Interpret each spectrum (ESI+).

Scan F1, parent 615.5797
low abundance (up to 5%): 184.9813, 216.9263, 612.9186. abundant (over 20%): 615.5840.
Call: Likely inorganic or metal-containing ion. This scan alone may not settle the call. Estimated probability 0.78. Observed at 695 s.

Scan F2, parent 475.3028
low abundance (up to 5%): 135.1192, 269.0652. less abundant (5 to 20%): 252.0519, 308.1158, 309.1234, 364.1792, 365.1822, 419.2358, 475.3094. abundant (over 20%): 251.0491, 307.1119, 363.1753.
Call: C28H44O4P+; most likely C28H43O4P as [M+H]+. No structure assigned. Class: Organic phosphoric acids and derivatives. Estimated probability 0.90. Observed at 471 s.
Ranked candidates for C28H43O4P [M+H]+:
- bis(2,4-ditert-butylphenyl) hydrogen phosphate, CC(C)(C)c1ccc(OP(=O)(O)Oc2ccc(C(C)(C)C)cc2C(C)(C)C)c(C(C)(C)C)c1 0.30
- bis(2,6-ditert-butylphenyl) hydrogen phosphate, CC(C)(C)c1cccc(C(C)(C)C)c1OP(=O)(O)Oc1c(C(C)(C)C)cccc1C(C)(C)C 0.07
- CC(C)(C)CC(C)(C)c1ccc(OP(=O)(O)Oc2ccc(C(C)(C)CC(C)(C)C)cc2)cc1 0.04
- bis(3,5-ditert-butylphenyl) hydrogen phosphate, CC(C)(C)c1cc(OP(=O)(O)Oc2cc(C(C)(C)C)cc(C(C)(C)C)c2)cc(C(C)(C)C)c1 0.03
- other 0.56

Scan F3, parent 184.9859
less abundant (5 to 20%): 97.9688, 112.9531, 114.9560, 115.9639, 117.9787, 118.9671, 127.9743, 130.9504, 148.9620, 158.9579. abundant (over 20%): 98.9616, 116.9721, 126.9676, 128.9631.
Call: Likely inorganic or metal-containing ion. Estimated probability 0.80. Observed at 733 s.

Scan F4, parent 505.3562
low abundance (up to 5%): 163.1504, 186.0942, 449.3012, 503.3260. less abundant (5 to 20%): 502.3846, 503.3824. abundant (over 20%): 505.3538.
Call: Best ion formula, uncertain: C28H50NaO6+. This scan alone may not settle the call. Observed at 468 s.

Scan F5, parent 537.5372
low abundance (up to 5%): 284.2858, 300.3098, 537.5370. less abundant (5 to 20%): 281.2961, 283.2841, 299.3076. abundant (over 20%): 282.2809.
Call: [M+H]+ of C34H68N2O2; a weak lead is N-[2-(hexadecanoylamino)ethyl]hexadecanamide, CCCCCCCCCCCCCCCC(=O)NCCNC(=O)CCCCCCCCCCCCCCC or something close to it. Class: Fatty Acyls. Estimated probability 0.68. Observed at 679 s.
Ranked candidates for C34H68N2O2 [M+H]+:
- N-[2-(hexadecanoylamino)ethyl]hexadecanamide, CCCCCCCCCCCCCCCC(=O)NCCNC(=O)CCCCCCCCCCCCCCC 0.68
- other 0.32

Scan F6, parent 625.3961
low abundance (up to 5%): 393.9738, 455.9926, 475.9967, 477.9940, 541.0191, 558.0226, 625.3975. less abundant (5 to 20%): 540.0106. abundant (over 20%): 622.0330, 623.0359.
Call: Best ion formula, uncertain: C32H58NaO10+. Another ion of the same compound would help confirm this. Some main peaks are unassigned, so the spectrum may be mixed. Observed at 569 s.

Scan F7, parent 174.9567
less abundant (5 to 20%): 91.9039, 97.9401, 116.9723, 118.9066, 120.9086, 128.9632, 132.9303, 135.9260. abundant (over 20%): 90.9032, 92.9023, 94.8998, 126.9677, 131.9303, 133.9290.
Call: Likely inorganic or metal-containing ion. Estimated probability 0.80. Observed at 734 s.

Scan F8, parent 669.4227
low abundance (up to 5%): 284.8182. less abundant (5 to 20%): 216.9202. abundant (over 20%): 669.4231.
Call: The ion is C34H62NaO11+. Another ion of the same compound would help confirm this. Observed at 598 s.

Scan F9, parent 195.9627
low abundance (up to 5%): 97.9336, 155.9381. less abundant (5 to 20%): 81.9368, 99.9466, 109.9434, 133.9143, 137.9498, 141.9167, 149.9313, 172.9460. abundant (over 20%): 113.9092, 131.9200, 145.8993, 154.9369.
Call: Likely inorganic or metal-containing ion. Estimated probability 0.80. Observed at 738 s.

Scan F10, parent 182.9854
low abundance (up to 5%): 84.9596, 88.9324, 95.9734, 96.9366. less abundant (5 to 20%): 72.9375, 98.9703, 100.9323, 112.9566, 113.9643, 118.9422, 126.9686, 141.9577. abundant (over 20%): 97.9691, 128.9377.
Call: Likely inorganic or metal-containing ion. Estimated probability 0.80. Observed at 742 s.

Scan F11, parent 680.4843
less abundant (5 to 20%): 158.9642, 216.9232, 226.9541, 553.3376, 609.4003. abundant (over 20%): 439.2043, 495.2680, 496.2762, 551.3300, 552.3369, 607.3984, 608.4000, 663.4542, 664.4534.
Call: Mass differences fit NH3 to 663.4542. Best ion formula, uncertain: C42H67NO4P+. Class: Organic phosphoric acids and derivatives. Estimated probability 0.86. Observed at 653 s.

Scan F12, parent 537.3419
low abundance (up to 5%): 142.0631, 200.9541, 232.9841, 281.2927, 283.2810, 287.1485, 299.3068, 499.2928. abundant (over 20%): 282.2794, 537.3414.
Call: Best ion formula, uncertain: C30H49O8+. This scan alone may not settle the call. Observed at 711 s.

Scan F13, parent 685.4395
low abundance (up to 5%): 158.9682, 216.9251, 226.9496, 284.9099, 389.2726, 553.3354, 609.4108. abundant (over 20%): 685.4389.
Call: The ion is C42H63NaO4P+. Another ion of the same compound would help confirm this. Observed at 651 s.

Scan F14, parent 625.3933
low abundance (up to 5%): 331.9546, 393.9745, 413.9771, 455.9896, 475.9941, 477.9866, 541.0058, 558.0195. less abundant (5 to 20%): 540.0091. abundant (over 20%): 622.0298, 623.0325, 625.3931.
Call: The ion is C32H58NaO10+. Another ion of the same compound would help confirm this. Some main peaks are unassigned, so the spectrum may be mixed. Observed at 702 s.

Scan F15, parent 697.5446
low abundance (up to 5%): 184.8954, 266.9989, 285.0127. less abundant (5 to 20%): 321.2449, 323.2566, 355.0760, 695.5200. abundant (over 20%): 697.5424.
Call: Best ion formula, uncertain: C42H74NaO6+. Observed at 575 s.

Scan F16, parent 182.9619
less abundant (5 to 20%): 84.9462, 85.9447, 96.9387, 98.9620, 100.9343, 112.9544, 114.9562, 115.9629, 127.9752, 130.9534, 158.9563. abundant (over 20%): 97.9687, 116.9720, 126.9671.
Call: Likely inorganic or metal-containing ion. Estimated probability 0.80. Observed at 731 s.

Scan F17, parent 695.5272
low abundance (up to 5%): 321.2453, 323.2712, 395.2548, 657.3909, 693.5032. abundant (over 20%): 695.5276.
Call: Best ion formula, uncertain: C42H72NaO6+. This scan alone may not settle the call. Estimated probability 0.80. Observed at 559 s.

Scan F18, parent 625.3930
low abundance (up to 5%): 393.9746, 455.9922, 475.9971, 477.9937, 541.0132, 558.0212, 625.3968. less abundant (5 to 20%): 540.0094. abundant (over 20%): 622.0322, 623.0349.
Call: The ion is C32H58NaO10+. Another ion of the same compound would help confirm this. Some main peaks are unassigned, so the spectrum may be mixed. Observed at 590 s.

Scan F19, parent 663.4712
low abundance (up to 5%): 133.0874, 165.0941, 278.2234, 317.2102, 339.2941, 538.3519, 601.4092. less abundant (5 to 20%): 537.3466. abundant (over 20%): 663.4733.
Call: Best ion formula, uncertain: C33H68NaO11+. Another ion of the same compound would help confirm this. Observed at 445 s.

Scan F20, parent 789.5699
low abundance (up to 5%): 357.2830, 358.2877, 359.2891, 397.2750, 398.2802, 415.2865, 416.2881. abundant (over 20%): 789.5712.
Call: Best ion formula, uncertain: C48H78NaO7+. Estimated probability 0.62. Observed at 527 s.
Ranked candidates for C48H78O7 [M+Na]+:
- CC(CCC(=O)O)C1CCC2C3C(O)CC4CC(OC(=O)CCC(C)C5CCC6C7CCC8CC(O)CCC8(C)C7CC(O)C56C)CCC4(C)C3CCC12C 0.30
- CC(CCC(=O)OC1CCC2(C)C(C1)CC(O)C1C2CCC2(C)C(C(C)CCC(=O)O)CCC12)C1CCC2C3C(O)CC4CC(O)CCC4(C)C3CCC12C 0.05
- CC(CCC(=O)OC1CCC2(C)C(CCC3C2CC(O)C2(C)C(C(C)CCC(=O)O)CCC32)C1)C1CCC2C3CCC4CC(O)CCC4(C)C3CC(O)C12C 0.05
- CC(CCC(=O)OC1CC2CC(O)CCC2(C)C2CCC3(C)C(C(C)CCC(=O)O)CCC3C12)C1CCC2C3C(O)CC4CC(O)CCC4(C)C3CCC12C 0.04
- other 0.56

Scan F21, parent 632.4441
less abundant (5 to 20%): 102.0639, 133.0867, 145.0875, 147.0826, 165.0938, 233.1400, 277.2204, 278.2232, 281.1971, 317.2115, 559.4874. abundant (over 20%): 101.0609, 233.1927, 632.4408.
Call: Main product ions: 233.1927 C16H25O+, 233.1400 C11H21O5+, 145.0875 C7H13O3+, 101.0609 C5H9O2+. [M+NH4]+ of C33H58O10; a weak lead is CCCCCCCCc1ccc(OCCOCCOCCOCCOCCOCCOCCOCCC(=O)OCC)cc1 or something close to it. Estimated probability 0.51. Observed at 444 s.
Ranked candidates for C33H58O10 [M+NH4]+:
- CCC(=O)OCCOCCOCCOCCOCCOCCOCCOCCOc1ccc(C(C)(C)CC(C)(C)C)cc1 (in silico) 0.08
- CCCCCCCCc1ccc(OCCOCCOCCOCCOCCOCCOCCOCCC(=O)OCC)cc1 0.03
- other 0.89

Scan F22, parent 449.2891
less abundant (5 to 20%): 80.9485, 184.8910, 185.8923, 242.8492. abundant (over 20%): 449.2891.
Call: Best ion formula, uncertain: C24H42NaO6+. Another ion of the same compound would help confirm this. Observed at 595 s.

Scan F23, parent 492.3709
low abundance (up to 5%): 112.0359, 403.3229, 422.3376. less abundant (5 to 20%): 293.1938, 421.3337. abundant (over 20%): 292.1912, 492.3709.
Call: Best ion formula, uncertain: C27H51NNaO5+. Class: Carboxylic acids and derivatives. This scan alone may not settle the call. Estimated probability 0.74. Observed at 510 s.

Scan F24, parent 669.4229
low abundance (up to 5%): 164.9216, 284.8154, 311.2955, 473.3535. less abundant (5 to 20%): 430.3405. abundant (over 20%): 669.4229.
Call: C34H62NaO11+; most likely C34H62O11 as [M+Na]+. No structure assigned. Another ion of the same compound would help confirm this. Estimated probability 0.72. Observed at 586 s.

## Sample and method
Sample origin: Homo sapiens
Acquired on: maXis
Preparation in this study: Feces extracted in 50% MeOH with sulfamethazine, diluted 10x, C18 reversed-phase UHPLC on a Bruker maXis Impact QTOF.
Method: C18 RP-UHPLC, Bruker maXis Impact
Extract: 50% methanol
Material: feces
Treatment: with buffer
Clinical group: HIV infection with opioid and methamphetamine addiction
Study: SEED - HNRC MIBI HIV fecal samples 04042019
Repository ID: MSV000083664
